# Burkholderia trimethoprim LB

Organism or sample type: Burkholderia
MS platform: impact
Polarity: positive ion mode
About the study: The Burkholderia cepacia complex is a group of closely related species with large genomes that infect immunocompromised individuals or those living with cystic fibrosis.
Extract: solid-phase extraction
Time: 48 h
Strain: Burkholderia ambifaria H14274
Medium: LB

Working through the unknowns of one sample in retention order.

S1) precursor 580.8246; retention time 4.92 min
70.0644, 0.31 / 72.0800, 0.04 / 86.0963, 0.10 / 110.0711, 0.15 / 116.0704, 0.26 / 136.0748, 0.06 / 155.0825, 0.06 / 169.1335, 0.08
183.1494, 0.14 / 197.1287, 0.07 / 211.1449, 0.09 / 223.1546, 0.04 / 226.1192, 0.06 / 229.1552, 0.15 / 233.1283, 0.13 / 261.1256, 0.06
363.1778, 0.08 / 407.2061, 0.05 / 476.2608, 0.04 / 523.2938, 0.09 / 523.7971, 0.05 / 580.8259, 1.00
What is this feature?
By mass alone: 116.0704 C5H10NO2+, 86.0963 C5H12N+, 72.0800 C4H10N+, 70.0644 C4H8N+.

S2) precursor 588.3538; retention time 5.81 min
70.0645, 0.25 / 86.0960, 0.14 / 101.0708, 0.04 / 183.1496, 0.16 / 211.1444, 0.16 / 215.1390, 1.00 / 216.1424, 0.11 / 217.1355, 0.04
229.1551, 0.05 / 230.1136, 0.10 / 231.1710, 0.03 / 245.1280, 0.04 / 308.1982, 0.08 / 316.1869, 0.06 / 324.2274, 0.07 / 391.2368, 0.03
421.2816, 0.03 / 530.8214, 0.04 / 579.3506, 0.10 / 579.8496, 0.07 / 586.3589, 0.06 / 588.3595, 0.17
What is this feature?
By mass alone: 86.0960 C5H12N+, 70.0645 C4H8N+.

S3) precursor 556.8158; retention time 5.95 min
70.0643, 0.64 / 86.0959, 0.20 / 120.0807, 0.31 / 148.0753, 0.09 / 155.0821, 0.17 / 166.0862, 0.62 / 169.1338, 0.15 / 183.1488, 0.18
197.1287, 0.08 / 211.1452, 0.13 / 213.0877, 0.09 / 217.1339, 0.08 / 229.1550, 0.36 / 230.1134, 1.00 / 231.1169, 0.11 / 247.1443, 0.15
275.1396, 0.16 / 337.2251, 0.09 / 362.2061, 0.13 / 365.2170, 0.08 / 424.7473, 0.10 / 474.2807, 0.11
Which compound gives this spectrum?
By mass alone: 120.0807 C8H10N+, 86.0959 C5H12N+, 70.0643 C4H8N+.

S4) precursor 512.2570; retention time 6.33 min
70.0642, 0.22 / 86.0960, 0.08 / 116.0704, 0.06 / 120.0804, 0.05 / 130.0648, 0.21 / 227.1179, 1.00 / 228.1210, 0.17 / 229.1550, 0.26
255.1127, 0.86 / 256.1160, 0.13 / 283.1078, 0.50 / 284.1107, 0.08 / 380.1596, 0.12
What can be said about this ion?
Likely formula C27H34N4O6 ([M+H]+, ion C27H35N4O6+). What was isolated is the M+1 isotope of that ion. Confidence 0.86.

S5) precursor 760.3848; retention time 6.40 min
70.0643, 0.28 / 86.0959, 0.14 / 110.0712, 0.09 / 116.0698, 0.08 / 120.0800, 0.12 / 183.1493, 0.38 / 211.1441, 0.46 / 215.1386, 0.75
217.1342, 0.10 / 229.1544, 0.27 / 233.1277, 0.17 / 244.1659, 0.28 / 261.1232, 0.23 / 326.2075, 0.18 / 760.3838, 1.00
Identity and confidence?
By mass alone: 116.0698 C5H10NO2+, 86.0959 C5H12N+, 70.0643 C4H8N+.

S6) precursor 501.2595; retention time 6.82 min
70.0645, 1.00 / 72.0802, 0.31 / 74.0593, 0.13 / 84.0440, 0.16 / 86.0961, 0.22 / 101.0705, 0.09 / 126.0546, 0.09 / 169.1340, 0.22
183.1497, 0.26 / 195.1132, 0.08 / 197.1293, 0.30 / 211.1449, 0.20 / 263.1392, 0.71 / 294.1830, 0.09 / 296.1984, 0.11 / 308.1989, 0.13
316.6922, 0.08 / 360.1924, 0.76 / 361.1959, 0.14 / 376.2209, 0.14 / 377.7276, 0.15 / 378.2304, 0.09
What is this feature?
Candidate ion formulas, none certain: C27H37N2O7+, score 0.11. By mass alone: 101.0705 C4H9N2O+, 86.0961 C5H12N+, 84.0440 C4H6NO+, 74.0593 C3H8NO+, 72.0802 C4H10N+, 70.0645 C4H8N+.

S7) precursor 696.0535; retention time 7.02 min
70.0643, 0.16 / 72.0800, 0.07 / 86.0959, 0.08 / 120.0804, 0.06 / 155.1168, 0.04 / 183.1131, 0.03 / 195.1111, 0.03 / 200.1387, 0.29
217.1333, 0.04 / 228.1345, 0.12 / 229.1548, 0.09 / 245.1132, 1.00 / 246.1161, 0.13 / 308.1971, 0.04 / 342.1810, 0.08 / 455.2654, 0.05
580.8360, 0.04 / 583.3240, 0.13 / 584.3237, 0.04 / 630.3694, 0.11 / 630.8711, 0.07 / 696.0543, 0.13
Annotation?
By mass alone: 120.0804 C8H10N+, 86.0959 C5H12N+, 72.0800 C4H10N+, 70.0643 C4H8N+.

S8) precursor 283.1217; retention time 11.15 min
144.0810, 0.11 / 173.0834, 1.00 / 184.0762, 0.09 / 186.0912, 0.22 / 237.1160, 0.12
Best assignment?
Candidate ion formulas, none certain: C12H19N4O2S+, score 0.63; C14H20ClN2O2+, score 0.15. Top candidate: [M+H]+ of C12H18N4O2S. Under C12H19N4O2S+: peaks explained: 237.1160 C11H17N4S+, 144.0810 C10H10N+. Neutral losses: CH2O2 to 237.1160.
